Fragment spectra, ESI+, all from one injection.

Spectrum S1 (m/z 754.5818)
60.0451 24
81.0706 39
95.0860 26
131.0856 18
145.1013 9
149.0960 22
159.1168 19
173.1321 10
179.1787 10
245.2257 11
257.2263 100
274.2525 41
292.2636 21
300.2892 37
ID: Fragments with one fitting formula: 159.1168 C12H15+, 145.1013 C11H13+, 131.0856 C10H11+, 95.0860 C7H11+, 81.0706 C6H9+, 60.0451 C2H6NO+. tR 1332 s.

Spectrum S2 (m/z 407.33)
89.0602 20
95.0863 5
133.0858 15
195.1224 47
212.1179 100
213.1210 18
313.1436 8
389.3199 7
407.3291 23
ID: Fragments with one fitting formula: 95.0863 C7H11+, 89.0602 C4H9O2+. Commonly read as 89.0602 (polyethylene glycol unit), though other structures fit. tR 1342 s.

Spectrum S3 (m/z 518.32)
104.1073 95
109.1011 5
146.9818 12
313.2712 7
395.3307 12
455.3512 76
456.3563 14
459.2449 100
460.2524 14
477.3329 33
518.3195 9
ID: Fragments with one fitting formula: 109.1011 C8H13+, 104.1073 C5H14NO+. Commonly read as 104.1073 (choline), though other structures fit. tR 1341 s.

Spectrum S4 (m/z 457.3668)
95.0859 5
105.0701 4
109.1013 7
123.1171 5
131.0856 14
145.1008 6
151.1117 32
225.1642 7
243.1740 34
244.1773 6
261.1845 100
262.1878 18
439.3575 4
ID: Fragments with one fitting formula: 131.0856 C10H11+, 109.1013 C8H13+, 95.0859 C7H11+. tR 1332 s.

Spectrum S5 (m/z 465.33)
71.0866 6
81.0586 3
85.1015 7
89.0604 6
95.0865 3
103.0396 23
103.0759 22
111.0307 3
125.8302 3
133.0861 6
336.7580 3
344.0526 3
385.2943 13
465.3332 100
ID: Fragments with one fitting formula: 133.0861 C6H13O3+, 103.0759 C5H11O2+, 103.0396 C4H7O3+, 89.0604 C4H9O2+, 85.1015 C6H13+. Commonly read as 133.0861 (polyethylene glycol unit), 89.0604 (polyethylene glycol unit), though other structures fit. tR 1333 s.

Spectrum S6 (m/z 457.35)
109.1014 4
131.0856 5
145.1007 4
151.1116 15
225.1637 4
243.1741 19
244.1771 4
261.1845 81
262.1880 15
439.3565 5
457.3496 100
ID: Fragments with one fitting formula: 131.0856 C10H11+, 109.1014 C8H13+. tR 1332 s.

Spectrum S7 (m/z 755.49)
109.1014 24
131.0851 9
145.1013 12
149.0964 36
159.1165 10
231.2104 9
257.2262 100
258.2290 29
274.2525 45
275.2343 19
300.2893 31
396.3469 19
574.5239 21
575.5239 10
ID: Fragments with one fitting formula: 149.0964 C10H13O+, 145.1013 C11H13+, 109.1014 C8H13+. tR 1335 s.

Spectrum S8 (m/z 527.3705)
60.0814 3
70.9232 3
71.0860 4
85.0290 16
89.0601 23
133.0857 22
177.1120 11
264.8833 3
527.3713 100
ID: Fragments with one fitting formula: 89.0601 C4H9O2+, 85.0290 C4H5O2+, 71.0860 C5H11+, 60.0814 C3H10N+. Commonly read as 89.0601 (polyethylene glycol unit), 85.0290 (the acylcarnitine marker), though other structures fit. tR 1343 s.

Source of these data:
Organism or sample type: Theonella swinhoei
Mass spectrometer: Q Exactive
Preparation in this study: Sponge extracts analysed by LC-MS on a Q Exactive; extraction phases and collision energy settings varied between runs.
Data set: Theonella swinhoei (white chemotype)
Accession: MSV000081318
